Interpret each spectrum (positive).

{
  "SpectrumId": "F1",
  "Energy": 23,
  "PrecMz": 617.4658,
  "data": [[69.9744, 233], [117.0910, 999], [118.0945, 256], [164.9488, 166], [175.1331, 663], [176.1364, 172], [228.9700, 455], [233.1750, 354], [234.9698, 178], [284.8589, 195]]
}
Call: [M+NH4]+ of C30H62O11; probably PPG (10), CC(O)COC(C)COC(C)COC(C)COC(C)COC(C)COC(C)COC(C)COC(C)COC(C)CO or a near isomer. Class: Organooxygen compounds. The selected precursor is its M+1 isotope peak. Estimated probability 0.79. The spectrum may be mixed. Eluted at 155 s.

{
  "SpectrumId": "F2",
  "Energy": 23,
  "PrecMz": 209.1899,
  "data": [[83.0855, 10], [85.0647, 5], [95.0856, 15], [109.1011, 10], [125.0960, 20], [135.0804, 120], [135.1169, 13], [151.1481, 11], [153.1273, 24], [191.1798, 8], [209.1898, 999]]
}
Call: Ion formula C14H25O+; adduct and structure open. Eluted at 154 s.

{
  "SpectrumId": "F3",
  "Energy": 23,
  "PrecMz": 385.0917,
  "data": [[193.0493, 6, "C10H9O4+"], [341.0654, 15, "C18H13O7+"], [359.0763, 19, "C18H15O8+"], [385.0914, 999, "C20H17O8+ (precursor)"]]
}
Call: [M+H]+ of C20H16O8; best candidate, uncertain: O=C1OCCOC(=O)c2ccc(cc2)C(=O)OCCOC(=O)c2ccc1cc2. Estimated probability 0.63. Eluted at 157 s.
Ranked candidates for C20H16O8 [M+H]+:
  O=C1OCCOC(=O)c2ccc(cc2)C(=O)OCCOC(=O)c2ccc1cc2 (0.63)
  O=C1OCCOC(=O)c2cccc(c2)C(=O)OCCOC(=O)c2cccc1c2 (0.05)
  something else (0.32)

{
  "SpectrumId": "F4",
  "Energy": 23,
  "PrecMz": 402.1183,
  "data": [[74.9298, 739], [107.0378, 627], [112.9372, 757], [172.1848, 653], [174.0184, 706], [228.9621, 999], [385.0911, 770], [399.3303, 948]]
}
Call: Best ion formula, uncertain: C20H20NO8+. Another ion of the same compound would help confirm this. Some main peaks are unassigned, so the spectrum may be mixed. Eluted at 152 s.

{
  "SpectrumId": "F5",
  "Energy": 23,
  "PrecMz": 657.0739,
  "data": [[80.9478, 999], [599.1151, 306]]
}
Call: Likely inorganic or metal-containing ion. This scan alone may not settle the call. Estimated probability 0.78. Eluted at 151 s.

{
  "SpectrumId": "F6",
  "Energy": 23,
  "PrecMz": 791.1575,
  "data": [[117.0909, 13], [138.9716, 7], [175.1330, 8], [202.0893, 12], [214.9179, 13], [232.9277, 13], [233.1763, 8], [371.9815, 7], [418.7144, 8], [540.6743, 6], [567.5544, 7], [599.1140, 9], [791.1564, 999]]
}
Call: Best ion formula, uncertain: C40H32NaO16+. Another ion of the same compound would help confirm this. Eluted at 159 s.

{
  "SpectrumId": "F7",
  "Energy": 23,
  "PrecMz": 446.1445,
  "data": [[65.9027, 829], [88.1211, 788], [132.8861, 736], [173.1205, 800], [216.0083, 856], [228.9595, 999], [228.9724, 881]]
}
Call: Best ion formula, uncertain: C22H24NO9+. Another ion of the same compound would help confirm this. Eluted at 155 s.

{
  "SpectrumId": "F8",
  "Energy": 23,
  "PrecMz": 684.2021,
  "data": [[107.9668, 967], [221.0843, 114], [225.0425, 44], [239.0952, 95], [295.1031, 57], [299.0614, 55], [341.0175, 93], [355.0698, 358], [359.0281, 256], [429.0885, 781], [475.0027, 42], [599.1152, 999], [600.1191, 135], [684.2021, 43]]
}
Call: Likely siloxane background ion. This scan alone may not settle the call. Estimated probability 0.93. The spectrum may be mixed. Eluted at 158 s.

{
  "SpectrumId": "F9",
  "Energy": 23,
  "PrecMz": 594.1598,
  "data": [[577.1340, 999, "C30H25O12+"]]
}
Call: Best ion formula, uncertain: C30H28NO12+. This scan alone may not settle the call. Estimated probability 0.70. Eluted at 157 s.

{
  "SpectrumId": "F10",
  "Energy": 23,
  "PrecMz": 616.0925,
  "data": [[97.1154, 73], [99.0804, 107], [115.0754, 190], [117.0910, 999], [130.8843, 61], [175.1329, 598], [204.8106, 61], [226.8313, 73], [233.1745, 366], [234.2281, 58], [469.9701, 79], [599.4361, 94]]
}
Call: Formula: undetermined. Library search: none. The spectrum may be mixed. Eluted at 153 s.

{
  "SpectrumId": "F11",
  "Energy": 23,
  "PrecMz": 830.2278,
  "data": [[193.0495, 111, "C10H9O4+"], [813.2011, 999, "C42H37O17+"], [814.2047, 40]]
}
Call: [M+NH4]+ of C42H36O17; best candidate, uncertain: O=C1OCCOCCOC(=O)c2ccc(cc2)C(=O)OCCOC(=O)c2ccc(cc2)C(=O)OCCOC(=O)c2ccc(cc2)C(=O)OCCOC(=O)c2ccc1cc2. Estimated probability 0.54. Eluted at 153 s.
Ranked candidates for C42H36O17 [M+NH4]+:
  O=C1OCCOCCOC(=O)c2ccc(cc2)C(=O)OCCOC(=O)c2ccc(cc2)C(=O)OCCOC(=O)c2ccc(cc2)C(=O)OCCOC(=O)c2ccc1cc2 (0.54)
  something else (0.46)

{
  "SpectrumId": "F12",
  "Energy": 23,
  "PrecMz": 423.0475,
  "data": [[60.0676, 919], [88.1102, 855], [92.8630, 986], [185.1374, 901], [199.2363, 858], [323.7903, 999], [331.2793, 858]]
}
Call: Best ion formula, uncertain: C20H16KO8+. Another ion of the same compound would help confirm this. Eluted at 156 s.

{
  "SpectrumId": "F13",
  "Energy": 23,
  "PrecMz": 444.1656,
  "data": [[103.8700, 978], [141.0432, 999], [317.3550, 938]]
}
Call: Best ion formula, uncertain: C23H26NO8+. Another ion of the same compound would help confirm this. Eluted at 153 s.

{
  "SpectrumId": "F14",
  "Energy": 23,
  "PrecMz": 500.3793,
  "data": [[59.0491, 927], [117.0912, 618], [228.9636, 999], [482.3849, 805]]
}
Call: Best ion formula, uncertain: C24H54NO9+. This scan alone may not settle the call. Eluted at 154 s.

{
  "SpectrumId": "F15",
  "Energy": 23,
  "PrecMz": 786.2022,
  "data": [[193.0495, 232, "C10H9O4+"], [769.1749, 999, "C40H33O16+"]]
}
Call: Likely O=C1OCCOC(=O)c2ccc(cc2)C(=O)OCCOC(=O)c2ccc(cc2)C(=O)OCCOC(=O)c2ccc(cc2)C(=O)OCCOC(=O)c2ccc1cc2 (C40H32O16, [M+NH4]+). Estimated probability 0.72. Eluted at 152 s.
Ranked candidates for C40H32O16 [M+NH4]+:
  O=C1OCCOC(=O)c2ccc(cc2)C(=O)OCCOC(=O)c2ccc(cc2)C(=O)OCCOC(=O)c2ccc(cc2)C(=O)OCCOC(=O)c2ccc1cc2 (0.72)
  something else (0.28)

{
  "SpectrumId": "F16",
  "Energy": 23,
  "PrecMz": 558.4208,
  "data": [[59.0493, 703, "C3H7O+"], [80.9171, 177], [115.1229, 191], [117.0911, 999, "C6H13O2+"], [175.1333, 516, "C9H19O3+"], [196.0870, 175], [228.9653, 211], [233.1747, 352, "C12H25O4+"], [245.2995, 138], [373.1660, 157], [439.4773, 163], [445.8275, 171]]
}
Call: [M+NH4]+ of C27H56O10; best candidate, uncertain: PPG (9), CC(O)COC(C)COC(C)COC(C)COC(C)COC(C)COC(C)COC(C)COC(C)CO. Class: Organooxygen compounds. This scan alone may not settle the call. Estimated probability 0.65. Eluted at 156 s.
Ranked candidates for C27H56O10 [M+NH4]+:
  PPG (9), CC(O)COC(C)COC(C)COC(C)COC(C)COC(C)COC(C)COC(C)COC(C)CO (0.65)
  something else (0.35)

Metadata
Sample origin: Homo sapiens
MS platform: Thermo Orbitrap Exploris 240
Time: 72 hours post infection
Material: cultured fibroblast cells
Treatment: mock infection
Strain: HFF-hTERT fibroblasts
Sample: chromatography: Reversed phase; Phenomenex Kinetex C18 (100 x 2.1mm,2.6um); infection status: Uninfected
Dataset: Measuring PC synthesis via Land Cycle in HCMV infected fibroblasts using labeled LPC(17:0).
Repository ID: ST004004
